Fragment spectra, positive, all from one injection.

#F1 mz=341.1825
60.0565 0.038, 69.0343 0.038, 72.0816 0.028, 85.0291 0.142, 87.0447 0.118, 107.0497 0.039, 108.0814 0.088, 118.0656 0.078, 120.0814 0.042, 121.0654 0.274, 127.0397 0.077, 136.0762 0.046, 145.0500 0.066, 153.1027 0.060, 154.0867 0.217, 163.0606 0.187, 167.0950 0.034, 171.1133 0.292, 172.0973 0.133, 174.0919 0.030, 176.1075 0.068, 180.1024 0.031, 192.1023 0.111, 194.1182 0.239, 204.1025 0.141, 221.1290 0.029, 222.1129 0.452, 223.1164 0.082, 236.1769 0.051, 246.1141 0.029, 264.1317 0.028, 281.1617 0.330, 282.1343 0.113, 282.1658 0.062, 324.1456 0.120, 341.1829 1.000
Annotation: Neutral losses: C2H4O2 to 281.1617. Ranked ion formulas (unconfirmed): C15H25N4O5+ 0.53. If right, neutral C15H24N4O5, [M+H]+. Under C15H25N4O5+: fragment formulas: 282.1343 C14H20NO5+, 281.1617 C13H21N4O3+, 246.1141 C14H16NO3+, 236.1769 C13H22N3O+, 222.1129 C12H16NO3+, 221.1290 C12H17N2O2+, 204.1025 C12H14NO2+, 194.1182 C11H16NO2+, 192.1023 C11H14NO2+, 180.1024 C10H14NO2+, 176.1075 C11H14NO+, 174.0919 C11H12NO+, 172.0973 C8H14NO3+, 171.1133 C8H15N2O2+, 163.0606 C6H11O5+, 154.0867 C8H12NO2+, 153.1027 C8H13N2O+, 145.0500 C6H9O4+, 136.0762 C8H10NO+, 127.0397 C6H7O3+, 121.0654 C8H9O+, 120.0814 C8H10N+, 118.0656 C8H8N+, 108.0814 C7H10N+, 107.0497 C7H7O+, 87.0447 C4H7O2+, 85.0291 C4H5O2+, 72.0816 C4H10N+, 69.0343 C4H5O+. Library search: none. Retention 3.5 min.

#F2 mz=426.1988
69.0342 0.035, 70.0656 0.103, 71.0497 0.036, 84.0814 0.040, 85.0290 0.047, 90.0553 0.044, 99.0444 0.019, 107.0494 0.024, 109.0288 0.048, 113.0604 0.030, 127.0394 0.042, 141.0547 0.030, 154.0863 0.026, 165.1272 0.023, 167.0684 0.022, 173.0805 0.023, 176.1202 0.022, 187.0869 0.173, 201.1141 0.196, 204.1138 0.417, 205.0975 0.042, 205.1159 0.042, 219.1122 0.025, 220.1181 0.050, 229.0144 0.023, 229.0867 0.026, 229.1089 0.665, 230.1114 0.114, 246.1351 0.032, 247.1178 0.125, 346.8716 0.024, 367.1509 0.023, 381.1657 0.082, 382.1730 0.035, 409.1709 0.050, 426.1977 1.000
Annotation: Fragments with one fitting formula: 127.0394 C6H7O3+, 109.0288 C6H5O2+, 90.0553 C3H8NO2+, 85.0290 C4H5O2+, 84.0814 C5H10N+, 71.0497 C4H7O+, 70.0656 C4H8N+, 69.0342 C4H5O+. Commonly read as 70.0656 (proline immonium), though other structures fit. Formula: undetermined. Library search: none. Retention 3.5 min.

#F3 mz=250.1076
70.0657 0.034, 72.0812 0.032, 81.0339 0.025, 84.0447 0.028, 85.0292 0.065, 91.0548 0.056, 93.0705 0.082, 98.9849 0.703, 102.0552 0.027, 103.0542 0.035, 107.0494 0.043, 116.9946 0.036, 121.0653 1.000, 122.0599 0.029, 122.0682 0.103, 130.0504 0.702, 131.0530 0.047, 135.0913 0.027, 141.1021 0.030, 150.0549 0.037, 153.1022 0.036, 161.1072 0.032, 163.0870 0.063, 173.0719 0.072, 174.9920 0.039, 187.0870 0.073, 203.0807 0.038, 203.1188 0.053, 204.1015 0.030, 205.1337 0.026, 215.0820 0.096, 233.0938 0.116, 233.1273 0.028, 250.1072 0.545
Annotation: Neutral losses: C5H7NO3 to 121.0653. Fragments with one fitting formula: 130.0504 C5H8NO3+, 121.0653 C8H9O+, 93.0705 C7H9+, 91.0548 C7H7+, 85.0292 C4H5O2+. Formula: undetermined. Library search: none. Retention 3.5 min.

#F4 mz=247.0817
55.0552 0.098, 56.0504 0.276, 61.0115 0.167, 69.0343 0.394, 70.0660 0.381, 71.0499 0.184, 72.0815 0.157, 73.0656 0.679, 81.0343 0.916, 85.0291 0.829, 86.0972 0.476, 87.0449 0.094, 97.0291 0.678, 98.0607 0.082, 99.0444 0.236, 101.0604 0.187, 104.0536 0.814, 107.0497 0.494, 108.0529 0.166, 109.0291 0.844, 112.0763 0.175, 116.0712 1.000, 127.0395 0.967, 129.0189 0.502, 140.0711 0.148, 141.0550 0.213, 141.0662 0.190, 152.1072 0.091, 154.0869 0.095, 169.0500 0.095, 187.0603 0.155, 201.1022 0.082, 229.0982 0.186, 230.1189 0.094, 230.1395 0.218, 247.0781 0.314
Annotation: Neutral losses: C2H4O2 to 187.0603, C6H10O5 to 85.0291, C6H8O6 to 71.0499. Fragments with one fitting formula: 154.0869 C8H12NO2+, 141.0662 C6H9N2O2+, 141.0550 C7H9O3+, 140.0711 C7H10NO2+, 129.0189 C5H5O4+, 127.0395 C6H7O3+, 116.0712 C5H10NO2+, 112.0763 C6H10NO+, 109.0291 C6H5O2+, 107.0497 C7H7O+, 101.0604 C5H9O2+, 99.0444 C5H7O2+, 98.0607 C5H8NO+, 97.0291 C5H5O2+, 87.0449 C4H7O2+, 85.0291 C4H5O2+, 81.0343 C5H5O+, 73.0656 C4H9O+, 72.0815 C4H10N+, 71.0499 C4H7O+, 69.0343 C4H5O+. Formula: undetermined. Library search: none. Retention 3.6 min.

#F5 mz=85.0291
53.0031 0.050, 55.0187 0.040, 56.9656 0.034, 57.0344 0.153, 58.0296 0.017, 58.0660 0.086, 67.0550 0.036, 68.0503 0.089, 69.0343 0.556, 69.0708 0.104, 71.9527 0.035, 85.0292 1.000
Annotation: Tentative composition C4H5O2+. Retention 3.5 min.

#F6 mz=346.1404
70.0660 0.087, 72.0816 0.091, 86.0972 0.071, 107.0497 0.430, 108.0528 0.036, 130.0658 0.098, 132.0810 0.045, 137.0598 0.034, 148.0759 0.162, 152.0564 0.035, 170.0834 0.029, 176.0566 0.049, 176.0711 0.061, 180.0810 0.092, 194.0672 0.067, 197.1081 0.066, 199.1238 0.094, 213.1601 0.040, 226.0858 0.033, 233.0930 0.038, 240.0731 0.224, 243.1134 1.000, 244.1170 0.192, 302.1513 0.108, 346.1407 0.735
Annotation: Neutral losses: CO2 to 302.1513. Ranked ion formulas (unconfirmed): C17H20N3O5+ 0.61. If right, neutral C17H19N3O5, [M+H]+. Under C17H20N3O5+: peaks explained: 302.1513 C16H20N3O3+, 243.1134 C14H15N2O2+, 199.1238 C13H15N2+, 197.1081 C13H13N2+, 180.0810 C13H10N+, 176.0711 C10H10NO2+, 176.0566 C6H10NO5+, 148.0759 C9H10NO+, 132.0810 C9H10N+, 130.0658 C9H8N+, 107.0497 C7H7O+, 86.0972 C5H12N+, 72.0816 C4H10N+, 70.0660 C4H8N+. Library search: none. Retention 3.6 min.

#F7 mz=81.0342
51.0238 0.016 C4H3+ loss of CH2O, 53.0030 0.017 C3HO+ loss of C2H4, 53.0395 0.353 C4H5+ loss of CO, 54.0429 0.033, 55.0551 0.052, 62.9906 0.007, 65.0393 0.020, 67.0425 0.067, 79.0550 0.149, 81.0342 1.000 precursor
Annotation: Tentative composition C5H5O+. Confidence 0.75. Retention 3.4 min.

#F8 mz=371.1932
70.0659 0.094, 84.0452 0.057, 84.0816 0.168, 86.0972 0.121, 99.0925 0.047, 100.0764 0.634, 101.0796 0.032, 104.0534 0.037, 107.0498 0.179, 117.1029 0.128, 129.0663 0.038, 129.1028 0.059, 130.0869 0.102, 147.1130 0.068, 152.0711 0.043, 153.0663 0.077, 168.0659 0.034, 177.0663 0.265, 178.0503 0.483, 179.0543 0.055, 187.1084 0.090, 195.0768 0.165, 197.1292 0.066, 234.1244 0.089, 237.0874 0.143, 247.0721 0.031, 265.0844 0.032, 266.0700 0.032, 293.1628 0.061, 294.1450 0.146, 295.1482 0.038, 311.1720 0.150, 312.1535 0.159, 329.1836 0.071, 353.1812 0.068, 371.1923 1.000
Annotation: Neutral losses: C2H2O to 329.1836, C2H4O2 to 311.1720. Ranked ion formulas (unconfirmed): C16H27N4O6+ 0.63. If right, neutral C16H26N4O6, [M+H]+. Under C16H27N4O6+: peaks explained: 329.1836 C14H25N4O5+, 293.1628 C14H21N4O3+, 237.0874 C11H13N2O4+, 234.1244 C12H16N3O2+, 197.1292 C10H17N2O2+, 195.0768 C9H11N2O3+, 187.1084 C8H15N2O3+, 178.0503 C9H8NO3+, 177.0663 C9H9N2O2+, 168.0659 C8H10NO3+, 153.0663 C7H9N2O2+, 152.0711 C8H10NO2+, 147.1130 C6H15N2O2+, 130.0869 C6H12NO2+, 129.1028 C6H13N2O+, 129.0663 C5H9N2O2+, 117.1029 C5H13N2O+, 107.0498 C7H7O+, 100.0764 C5H10NO+, 99.0925 C5H11N2+, 86.0972 C5H12N+, 84.0816 C5H10N+, 84.0452 C4H6NO+, 70.0659 C4H8N+. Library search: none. Retention 3.6 min.

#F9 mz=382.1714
60.0565 0.029, 69.0345 0.033, 70.0660 0.334 C4H8N+, 72.0816 0.057 C4H10N+, 84.0450 0.032, 84.0812 0.189 C5H10N+, 85.0291 0.045 C4H5O2+, 86.0973 0.230 C5H12N+, 90.0557 0.682 C3H8NO2+, 91.0590 0.040, 98.0242 0.050 C4H4NO2+, 103.0759 0.034, 107.0495 0.152 C7H7O+, 110.0719 0.036, 116.0348 0.133 C4H6NO3+, 120.0815 0.105 C8H10N+, 123.0451 0.037, 124.0761 0.109 C7H10NO+, 127.0398 0.033, 128.0708 0.060 C6H10NO2+, 154.0847 0.026, 156.0776 0.030, 158.0934 0.030, 170.0423 0.036, 175.1193 0.047, 184.0973 0.057 C9H14NO3+ loss of C6H14O7, 187.1071 0.040, 202.1079 0.182 C9H16NO4+ loss of C6H12O6, 220.0983 0.050 C12H14NO3+ loss of C3H14O7, 220.1186 1.000 C9H18NO5+ loss of C6H10O5, 221.1222 0.065, 276.1577 0.031, 298.1470 0.043, 346.1387 0.032, 377.3691 0.029
Annotation: Ion C15H28NO10+, likely [M+H]+ of C15H27NO10; structure open. Confidence 0.83. Retention 3.5 min.

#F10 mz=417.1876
70.0657 0.087 C4H8N+, 72.0816 0.055 C4H10N+, 80.0501 0.028, 81.0342 0.067 C5H5O+, 84.0815 0.062 C5H10N+, 85.0291 0.066 C4H5O2+, 86.0971 0.113 C5H12N+, 94.0658 0.074 C6H8N+, 96.0450 0.030, 107.0496 0.022, 110.0719 0.437, 111.0444 0.027, 120.0810 0.089 C8H10N+, 129.1031 0.025, 134.0966 0.079 C9H12N+, 146.0966 0.068 C10H12N+, 148.1125 1.000 C10H14N+, 149.1164 0.107, 164.1071 0.028, 166.0614 0.070, 175.1237 0.146 C11H15N2+, 176.1072 0.186 C11H14NO+, 177.1104 0.027, 191.1188 0.027, 192.1022 0.026, 237.1341 0.088 C10H21O6+ loss of C8H8N2O3, 315.1352 0.096 C17H19N2O4+ loss of CH10O5, 333.1448 0.086, 345.1473 0.112 C18H21N2O5+ loss of H8O4, 363.1559 0.185 C18H23N2O6+ loss of 3 H2O, 364.1594 0.032, 381.1674 0.289 C18H25N2O7+ loss of 2 H2O, 382.1698 0.091, 399.1776 0.206 C18H27N2O8+ loss of H2O, 400.1799 0.085, 417.1834 0.143
Annotation: Tentative composition C18H29N2O9+. This ion alone may not settle the call. Confidence 0.75. Retention 3.6 min.

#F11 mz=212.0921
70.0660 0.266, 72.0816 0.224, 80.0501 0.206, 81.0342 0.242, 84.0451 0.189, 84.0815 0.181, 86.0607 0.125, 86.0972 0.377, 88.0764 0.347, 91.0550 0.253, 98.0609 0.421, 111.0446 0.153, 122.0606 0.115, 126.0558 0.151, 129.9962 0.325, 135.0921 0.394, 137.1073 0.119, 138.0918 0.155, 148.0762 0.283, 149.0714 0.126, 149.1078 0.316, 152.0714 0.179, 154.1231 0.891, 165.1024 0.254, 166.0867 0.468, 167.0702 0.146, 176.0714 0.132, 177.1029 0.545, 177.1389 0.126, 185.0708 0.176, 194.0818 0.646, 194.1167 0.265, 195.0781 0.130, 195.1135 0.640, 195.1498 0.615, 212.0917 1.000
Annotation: Tentative composition C10H14NO4+. Retention 3.5 min.

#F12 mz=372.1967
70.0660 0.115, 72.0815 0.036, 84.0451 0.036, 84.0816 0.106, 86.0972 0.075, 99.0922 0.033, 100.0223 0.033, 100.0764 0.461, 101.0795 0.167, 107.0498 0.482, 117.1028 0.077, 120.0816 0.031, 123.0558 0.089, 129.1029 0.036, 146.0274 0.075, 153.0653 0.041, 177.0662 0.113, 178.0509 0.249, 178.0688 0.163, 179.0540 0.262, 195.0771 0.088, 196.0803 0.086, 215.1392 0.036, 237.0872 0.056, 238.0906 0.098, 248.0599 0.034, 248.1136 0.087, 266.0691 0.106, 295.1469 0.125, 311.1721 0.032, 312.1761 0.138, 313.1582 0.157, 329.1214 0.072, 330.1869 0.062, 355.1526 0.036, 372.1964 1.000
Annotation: Neutral losses: C2H2O to 330.1869, C2H4O2 to 312.1761. Fragments with one fitting formula: 129.1029 C6H13N2O+, 123.0558 C6H7N2O+, 120.0816 C8H10N+, 117.1028 C5H13N2O+, 107.0498 C7H7O+, 100.0764 C5H10NO+, 99.0922 C5H11N2+, 86.0972 C5H12N+, 84.0816 C5H10N+, 84.0451 C4H6NO+, 72.0815 C4H10N+, 70.0660 C4H8N+. Commonly read as 86.0972 (leucine or isoleucine immonium), 84.0816 (lysine or pipecolate immonium), 70.0660 (proline immonium), though other structures fit. Ranked ion formulas (unconfirmed): C17H30N3O4S+ 0.36. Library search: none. Retention 3.6 min.

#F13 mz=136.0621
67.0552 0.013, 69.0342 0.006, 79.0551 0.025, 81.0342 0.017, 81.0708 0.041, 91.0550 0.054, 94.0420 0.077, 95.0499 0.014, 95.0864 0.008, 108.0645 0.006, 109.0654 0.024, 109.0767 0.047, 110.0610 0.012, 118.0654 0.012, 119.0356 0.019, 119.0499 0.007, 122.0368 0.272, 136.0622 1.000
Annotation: The ion is C5H6N5+. Retention 3.6 min.

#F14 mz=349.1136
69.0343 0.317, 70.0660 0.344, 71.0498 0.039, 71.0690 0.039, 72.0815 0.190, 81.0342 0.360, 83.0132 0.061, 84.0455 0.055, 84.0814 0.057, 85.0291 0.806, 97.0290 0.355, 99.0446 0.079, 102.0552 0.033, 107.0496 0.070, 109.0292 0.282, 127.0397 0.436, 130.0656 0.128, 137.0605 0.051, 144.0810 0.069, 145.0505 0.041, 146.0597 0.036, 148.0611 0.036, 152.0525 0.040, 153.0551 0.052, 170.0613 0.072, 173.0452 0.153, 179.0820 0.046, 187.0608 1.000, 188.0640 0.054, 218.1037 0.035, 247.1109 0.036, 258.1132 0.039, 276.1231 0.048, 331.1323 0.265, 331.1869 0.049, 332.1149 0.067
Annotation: Neutral losses: C6H10O5 to 187.0608. Fragments with one fitting formula: 173.0452 C7H9O5+, 153.0551 C8H9O3+, 137.0605 C8H9O2+, 130.0656 C9H8N+, 127.0397 C6H7O3+, 109.0292 C6H5O2+, 107.0496 C7H7O+, 99.0446 C5H7O2+, 97.0290 C5H5O2+, 85.0291 C4H5O2+, 84.0814 C5H10N+, 83.0132 C4H3O2+, 81.0342 C5H5O+, 72.0815 C4H10N+, 70.0660 C4H8N+, 69.0343 C4H5O+. Commonly read as 70.0660 (proline immonium), though other structures fit. Formula: undetermined. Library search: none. Retention 3.5 min.

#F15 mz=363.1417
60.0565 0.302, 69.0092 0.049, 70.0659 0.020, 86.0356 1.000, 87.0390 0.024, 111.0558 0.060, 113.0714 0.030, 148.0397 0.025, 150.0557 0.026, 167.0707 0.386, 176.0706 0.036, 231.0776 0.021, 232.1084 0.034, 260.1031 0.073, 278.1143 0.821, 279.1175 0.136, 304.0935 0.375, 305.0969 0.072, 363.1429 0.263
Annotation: Fragments with one fitting formula: 111.0558 C5H7N2O+. Ranked ion formulas (unconfirmed): C15H19N6O5+ 0.32. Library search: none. Retention 3.6 min.

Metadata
Sample origin: Cyrtopodium glutiniferum
Mass spectrometer: Q Exactive Plus
Preparation in this study: Orchid extracts analysed on a Q Exactive Plus mass spectrometer.
Data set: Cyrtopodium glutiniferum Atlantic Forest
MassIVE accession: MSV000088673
